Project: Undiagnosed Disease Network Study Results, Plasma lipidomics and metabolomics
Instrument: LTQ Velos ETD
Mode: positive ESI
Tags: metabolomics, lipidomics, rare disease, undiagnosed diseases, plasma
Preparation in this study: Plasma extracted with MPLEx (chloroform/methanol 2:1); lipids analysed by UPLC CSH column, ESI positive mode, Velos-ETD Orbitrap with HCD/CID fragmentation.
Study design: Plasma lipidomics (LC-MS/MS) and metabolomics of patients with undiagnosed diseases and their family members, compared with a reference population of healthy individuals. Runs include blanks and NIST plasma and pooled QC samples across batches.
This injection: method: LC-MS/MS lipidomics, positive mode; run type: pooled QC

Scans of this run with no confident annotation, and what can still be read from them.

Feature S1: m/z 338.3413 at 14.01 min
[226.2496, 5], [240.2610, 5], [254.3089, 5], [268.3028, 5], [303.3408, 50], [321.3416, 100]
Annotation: Tentative composition C22H44NO+. A better scan would help confirm this.

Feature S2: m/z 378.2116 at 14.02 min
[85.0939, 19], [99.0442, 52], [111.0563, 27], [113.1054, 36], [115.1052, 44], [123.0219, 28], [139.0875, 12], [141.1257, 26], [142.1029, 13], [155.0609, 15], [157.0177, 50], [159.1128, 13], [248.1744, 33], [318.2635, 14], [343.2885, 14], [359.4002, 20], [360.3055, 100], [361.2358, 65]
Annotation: Fragments with one fitting formula: 159.1128 C7H15N2O2+, 99.0442 C5H7O2+.

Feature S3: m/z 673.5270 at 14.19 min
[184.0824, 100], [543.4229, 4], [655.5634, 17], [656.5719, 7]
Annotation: Composition C37H74N2O6P+; not identified further. A better scan would help confirm this.

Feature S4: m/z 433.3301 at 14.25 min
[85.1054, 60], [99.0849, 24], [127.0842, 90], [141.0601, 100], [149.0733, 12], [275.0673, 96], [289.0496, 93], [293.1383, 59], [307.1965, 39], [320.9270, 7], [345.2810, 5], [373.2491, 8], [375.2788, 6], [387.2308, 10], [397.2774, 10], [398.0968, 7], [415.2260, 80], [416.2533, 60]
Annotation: Tentative composition C27H45O4+. A better scan would help confirm this. Some main peaks are unassigned, so the spectrum may be mixed.

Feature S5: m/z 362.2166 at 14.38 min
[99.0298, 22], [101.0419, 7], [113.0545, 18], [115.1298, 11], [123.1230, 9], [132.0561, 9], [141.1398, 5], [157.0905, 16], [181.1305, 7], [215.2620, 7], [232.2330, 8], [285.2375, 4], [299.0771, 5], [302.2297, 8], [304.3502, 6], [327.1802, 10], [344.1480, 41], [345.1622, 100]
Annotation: Composition C17H32NO7+; not identified further. A better scan would help confirm this.

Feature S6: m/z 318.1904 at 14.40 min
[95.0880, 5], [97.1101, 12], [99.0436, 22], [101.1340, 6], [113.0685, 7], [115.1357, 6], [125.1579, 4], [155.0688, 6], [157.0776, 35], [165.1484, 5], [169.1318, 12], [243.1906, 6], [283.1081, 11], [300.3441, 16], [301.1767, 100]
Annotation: Composition C15H28NO6+; not identified further. A better scan would help confirm this. Some main peaks are unassigned, so the spectrum may be mixed.

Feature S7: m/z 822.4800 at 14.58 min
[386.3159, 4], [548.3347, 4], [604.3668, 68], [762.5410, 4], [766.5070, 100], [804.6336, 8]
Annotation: Tentative composition C48H69KN3O6+. This ion alone may not settle the call.

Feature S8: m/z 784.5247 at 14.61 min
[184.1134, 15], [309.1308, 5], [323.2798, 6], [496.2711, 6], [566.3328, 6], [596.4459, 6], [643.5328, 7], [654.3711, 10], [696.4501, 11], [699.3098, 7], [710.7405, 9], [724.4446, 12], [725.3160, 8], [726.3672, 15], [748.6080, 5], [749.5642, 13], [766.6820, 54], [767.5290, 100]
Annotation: Tentative composition C46H75NO7P+. A better scan would help confirm this.

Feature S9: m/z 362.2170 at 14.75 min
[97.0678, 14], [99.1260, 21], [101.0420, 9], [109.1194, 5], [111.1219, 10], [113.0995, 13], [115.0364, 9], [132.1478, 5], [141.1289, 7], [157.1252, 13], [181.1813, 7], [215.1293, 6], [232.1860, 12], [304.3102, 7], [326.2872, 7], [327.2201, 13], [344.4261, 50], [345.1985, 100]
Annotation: Composition C17H32NO7+; not identified further. A better scan would help confirm this.

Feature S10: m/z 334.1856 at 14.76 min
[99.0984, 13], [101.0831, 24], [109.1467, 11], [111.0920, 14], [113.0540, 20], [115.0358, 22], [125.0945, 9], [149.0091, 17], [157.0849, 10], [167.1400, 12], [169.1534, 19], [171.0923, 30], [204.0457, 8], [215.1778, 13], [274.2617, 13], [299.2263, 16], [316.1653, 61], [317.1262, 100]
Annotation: Fragments with one fitting formula: 111.0920 C6H11N2+.

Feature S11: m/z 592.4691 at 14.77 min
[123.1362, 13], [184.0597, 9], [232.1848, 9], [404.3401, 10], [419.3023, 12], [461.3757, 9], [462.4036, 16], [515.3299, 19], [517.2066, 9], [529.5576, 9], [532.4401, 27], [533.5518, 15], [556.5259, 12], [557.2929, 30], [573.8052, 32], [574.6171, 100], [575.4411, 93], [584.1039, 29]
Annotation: Composition C32H67NO6P+; not identified further. A better scan would help confirm this.

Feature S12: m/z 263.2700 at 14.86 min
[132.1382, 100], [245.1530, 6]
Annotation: Tentative composition C14H35N2O2+. Confidence 0.74.
Peak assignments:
- 132.1382 C7H18NO+

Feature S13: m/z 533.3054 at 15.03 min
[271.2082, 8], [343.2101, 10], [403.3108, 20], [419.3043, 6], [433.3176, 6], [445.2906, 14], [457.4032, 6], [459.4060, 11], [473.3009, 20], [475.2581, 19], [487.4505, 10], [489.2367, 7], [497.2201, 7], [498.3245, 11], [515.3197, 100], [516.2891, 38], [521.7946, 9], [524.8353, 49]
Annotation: Tentative composition C28H46NaO8+. A better scan would help confirm this.

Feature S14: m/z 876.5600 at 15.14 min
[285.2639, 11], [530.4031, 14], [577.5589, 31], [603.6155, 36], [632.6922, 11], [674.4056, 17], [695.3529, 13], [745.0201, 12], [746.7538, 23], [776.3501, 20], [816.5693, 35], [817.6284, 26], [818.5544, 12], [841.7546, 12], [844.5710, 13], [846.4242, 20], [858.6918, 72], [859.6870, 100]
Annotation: Tentative composition C45H83NO13P+. This ion alone may not settle the call.

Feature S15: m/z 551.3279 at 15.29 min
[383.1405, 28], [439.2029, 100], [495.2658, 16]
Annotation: [M+H]+ of C34H47O4P; best candidate, uncertain: bis(2,4-ditert-butylphenyl) phenyl phosphate, CC(C)(C)c1ccc(OP(=O)(Oc2ccccc2)Oc2ccc(C(C)(C)C)cc2C(C)(C)C)c(C(C)(C)C)c1. Class: Organic phosphoric acids and derivatives. Confidence 0.55.
Chance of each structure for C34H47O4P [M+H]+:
- 55% bis(2,4-ditert-butylphenyl) phenyl phosphate, CC(C)(C)c1ccc(OP(=O)(Oc2ccccc2)Oc2ccc(C(C)(C)C)cc2C(C)(C)C)c(C(C)(C)C)c1
- 45% other
Peak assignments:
- 495.2658 C30H40O4P+ (loss of C4H8)
- 439.2029 C26H32O4P+
- 383.1405 C22H24O4P+
